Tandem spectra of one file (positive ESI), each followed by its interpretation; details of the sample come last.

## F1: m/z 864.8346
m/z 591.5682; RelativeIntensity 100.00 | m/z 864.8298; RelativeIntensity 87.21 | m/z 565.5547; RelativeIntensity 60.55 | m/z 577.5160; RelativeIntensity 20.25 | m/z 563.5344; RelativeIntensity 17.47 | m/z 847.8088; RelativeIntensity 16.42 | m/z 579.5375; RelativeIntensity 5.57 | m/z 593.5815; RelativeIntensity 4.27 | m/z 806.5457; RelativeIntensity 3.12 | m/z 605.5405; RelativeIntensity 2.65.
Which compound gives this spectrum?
Mass differences fit NH3 to 847.8088. Formula: undetermined. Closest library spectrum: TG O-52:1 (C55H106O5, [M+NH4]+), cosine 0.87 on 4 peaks; too weak to name it. Eluted at 677 s.

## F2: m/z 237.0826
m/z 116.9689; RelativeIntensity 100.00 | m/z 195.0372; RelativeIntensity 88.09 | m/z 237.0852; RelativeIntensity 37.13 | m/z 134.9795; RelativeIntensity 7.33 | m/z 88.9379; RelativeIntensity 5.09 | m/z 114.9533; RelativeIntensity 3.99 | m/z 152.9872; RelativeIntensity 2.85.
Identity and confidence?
Reads as calcium adduct ion (CaC8H21O3S+). Eluted at 669 s.

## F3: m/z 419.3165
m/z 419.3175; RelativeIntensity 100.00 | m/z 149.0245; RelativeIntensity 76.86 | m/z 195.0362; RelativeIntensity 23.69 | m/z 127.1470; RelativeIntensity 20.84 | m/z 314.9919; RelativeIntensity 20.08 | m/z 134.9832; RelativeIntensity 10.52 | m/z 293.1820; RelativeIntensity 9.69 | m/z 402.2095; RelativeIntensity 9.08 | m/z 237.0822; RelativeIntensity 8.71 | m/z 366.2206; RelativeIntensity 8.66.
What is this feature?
Ion C26H43O4+, likely [M+H]+ of C26H42O4; structure open. Eluted at 677 s.

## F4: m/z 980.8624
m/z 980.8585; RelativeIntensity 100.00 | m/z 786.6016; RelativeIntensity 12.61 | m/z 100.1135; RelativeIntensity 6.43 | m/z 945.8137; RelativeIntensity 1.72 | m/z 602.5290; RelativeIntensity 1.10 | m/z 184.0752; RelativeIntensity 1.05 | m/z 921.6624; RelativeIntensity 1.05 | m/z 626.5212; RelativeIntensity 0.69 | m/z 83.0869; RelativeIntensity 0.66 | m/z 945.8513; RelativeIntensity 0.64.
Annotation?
Low-mass fragments fit 100.1135 C6H14N+, 83.0869 C6H11+. Formula: undetermined. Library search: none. Eluted at 622 s.

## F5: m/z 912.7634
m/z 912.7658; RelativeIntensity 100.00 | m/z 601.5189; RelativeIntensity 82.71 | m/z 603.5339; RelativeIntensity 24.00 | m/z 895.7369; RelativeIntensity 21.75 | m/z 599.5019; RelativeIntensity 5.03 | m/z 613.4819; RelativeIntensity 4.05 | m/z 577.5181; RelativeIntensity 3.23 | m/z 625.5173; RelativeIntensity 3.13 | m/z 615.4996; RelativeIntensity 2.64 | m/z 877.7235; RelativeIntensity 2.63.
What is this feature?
Best ion formula, uncertain: C57H102NO7+. Eluted at 594 s.
Assigned peaks: 599.5019 C39H67O4+; 601.5189 C39H69O4+; 603.5339 C39H71O4+; 613.4819 C39H65O5+; 895.7369 C57H99O7+ (NH3 lost); 912.7658 precursor

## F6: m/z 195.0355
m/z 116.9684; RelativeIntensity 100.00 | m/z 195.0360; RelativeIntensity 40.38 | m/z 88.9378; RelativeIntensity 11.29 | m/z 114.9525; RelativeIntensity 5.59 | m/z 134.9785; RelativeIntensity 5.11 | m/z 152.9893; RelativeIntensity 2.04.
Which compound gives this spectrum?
Reads as inorganic or metal-containing ion. Eluted at 671 s.

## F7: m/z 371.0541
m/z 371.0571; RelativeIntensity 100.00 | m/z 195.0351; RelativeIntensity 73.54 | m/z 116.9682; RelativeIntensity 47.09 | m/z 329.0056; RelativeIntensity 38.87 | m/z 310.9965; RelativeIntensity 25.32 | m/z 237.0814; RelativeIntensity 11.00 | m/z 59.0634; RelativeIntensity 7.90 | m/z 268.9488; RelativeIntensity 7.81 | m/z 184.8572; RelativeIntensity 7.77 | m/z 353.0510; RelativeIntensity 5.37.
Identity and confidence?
Reads as metal adduct ion. Eluted at 582 s.

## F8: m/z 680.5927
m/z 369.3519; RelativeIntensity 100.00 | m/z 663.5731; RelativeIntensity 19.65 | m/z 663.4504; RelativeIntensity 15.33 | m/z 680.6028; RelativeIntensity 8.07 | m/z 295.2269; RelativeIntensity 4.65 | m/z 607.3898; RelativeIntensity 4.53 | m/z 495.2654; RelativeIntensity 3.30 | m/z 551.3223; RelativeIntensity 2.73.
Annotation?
Tentatively CCCc1oc(CCCCCCCCC(=O)OC2CCC3(C)C(=CCC4C3CCC3(C)C(C(C)CCCC(C)C)CCC43)C2)c(C)c1C or a related isomer (C45H74O3, [M+NH4]+). Eluted at 603 s.
Assigned peaks: 295.2269 C18H31O3+; 369.3519 C27H45+; 663.5731 C45H75O3+ (NH3 lost); 680.6028 precursor

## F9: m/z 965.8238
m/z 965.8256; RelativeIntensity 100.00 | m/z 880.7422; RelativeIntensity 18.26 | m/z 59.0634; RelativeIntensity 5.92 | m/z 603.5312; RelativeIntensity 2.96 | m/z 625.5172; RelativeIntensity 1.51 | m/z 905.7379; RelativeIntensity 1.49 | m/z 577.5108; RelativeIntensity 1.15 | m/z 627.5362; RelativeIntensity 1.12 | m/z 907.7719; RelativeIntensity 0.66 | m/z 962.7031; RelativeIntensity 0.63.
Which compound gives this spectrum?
Best ion formula, uncertain: C61H109N2O6+. Another ion of the same compound would help confirm this. Eluted at 627 s.
Assigned peaks: 880.7422 C56H98NO6+ (C5H11N lost); 965.8256 precursor

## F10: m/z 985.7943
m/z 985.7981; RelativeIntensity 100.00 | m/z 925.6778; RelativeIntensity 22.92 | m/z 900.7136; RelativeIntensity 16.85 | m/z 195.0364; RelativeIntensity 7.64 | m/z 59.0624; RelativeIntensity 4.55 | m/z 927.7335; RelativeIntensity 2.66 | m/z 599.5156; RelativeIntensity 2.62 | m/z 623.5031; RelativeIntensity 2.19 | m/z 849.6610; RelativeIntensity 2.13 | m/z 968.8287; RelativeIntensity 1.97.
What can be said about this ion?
The ion is C63H105N2O6+. Another ion of the same compound would help confirm this. Eluted at 602 s.

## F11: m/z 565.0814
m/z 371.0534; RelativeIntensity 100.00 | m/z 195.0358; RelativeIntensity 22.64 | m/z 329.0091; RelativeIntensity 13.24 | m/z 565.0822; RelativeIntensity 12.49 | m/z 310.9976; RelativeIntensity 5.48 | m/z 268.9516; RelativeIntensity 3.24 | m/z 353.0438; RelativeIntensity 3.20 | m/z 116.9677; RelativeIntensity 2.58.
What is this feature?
Formula candidates: C16H27N2O16P2+ (94% of fragment height). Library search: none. Eluted at 669 s.

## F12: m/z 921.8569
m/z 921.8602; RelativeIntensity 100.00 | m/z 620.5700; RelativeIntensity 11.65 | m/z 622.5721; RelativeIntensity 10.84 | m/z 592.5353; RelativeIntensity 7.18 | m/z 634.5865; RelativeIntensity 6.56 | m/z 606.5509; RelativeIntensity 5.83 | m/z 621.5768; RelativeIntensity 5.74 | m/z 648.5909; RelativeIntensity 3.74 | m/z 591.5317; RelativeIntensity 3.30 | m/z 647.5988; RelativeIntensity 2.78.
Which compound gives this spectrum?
Best ion formula, uncertain: C57H113N2O6+. Another ion of the same compound would help confirm this. Eluted at 667 s.
Assigned peaks: 592.5353 C37H70NO4+; 606.5509 C38H72NO4+; 621.5768 C40H77O4+; 622.5721 C39H76NO4+; 648.5909 C41H78NO4+; 921.8602 precursor

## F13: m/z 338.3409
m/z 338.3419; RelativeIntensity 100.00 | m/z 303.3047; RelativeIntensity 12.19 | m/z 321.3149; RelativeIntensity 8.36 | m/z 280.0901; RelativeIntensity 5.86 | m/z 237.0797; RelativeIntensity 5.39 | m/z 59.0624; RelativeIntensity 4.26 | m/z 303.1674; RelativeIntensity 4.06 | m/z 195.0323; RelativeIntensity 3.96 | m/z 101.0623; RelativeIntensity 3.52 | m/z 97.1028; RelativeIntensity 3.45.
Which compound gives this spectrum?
Ion C22H44NO+, likely [M+H]+ of C22H43NO; structure open. Eluted at 676 s.

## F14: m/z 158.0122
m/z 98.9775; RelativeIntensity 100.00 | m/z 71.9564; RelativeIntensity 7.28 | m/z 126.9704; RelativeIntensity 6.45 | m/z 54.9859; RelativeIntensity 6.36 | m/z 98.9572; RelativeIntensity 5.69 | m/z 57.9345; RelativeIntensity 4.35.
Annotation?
Reads as inorganic or metal-containing ion. A better scan would help confirm this. Eluted at 676 s.

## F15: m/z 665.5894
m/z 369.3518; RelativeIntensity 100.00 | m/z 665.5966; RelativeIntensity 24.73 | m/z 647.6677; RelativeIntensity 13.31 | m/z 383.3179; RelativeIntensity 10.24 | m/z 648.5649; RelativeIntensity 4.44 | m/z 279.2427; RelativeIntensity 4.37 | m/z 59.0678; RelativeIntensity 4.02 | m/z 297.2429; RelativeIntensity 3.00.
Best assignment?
A weak lead: CE 18:2;O, C45H76O3, [M+H]+. Eluted at 580 s.
Assigned peaks: 369.3518 C27H45+

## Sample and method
Organism or sample type: Homo sapiens
This injection: material: serum; treatment: aromatase inhibitor therapy; method: positive mode; time: 3 months; clinical group: stopped therapy within 6 months due to arthralgia
Data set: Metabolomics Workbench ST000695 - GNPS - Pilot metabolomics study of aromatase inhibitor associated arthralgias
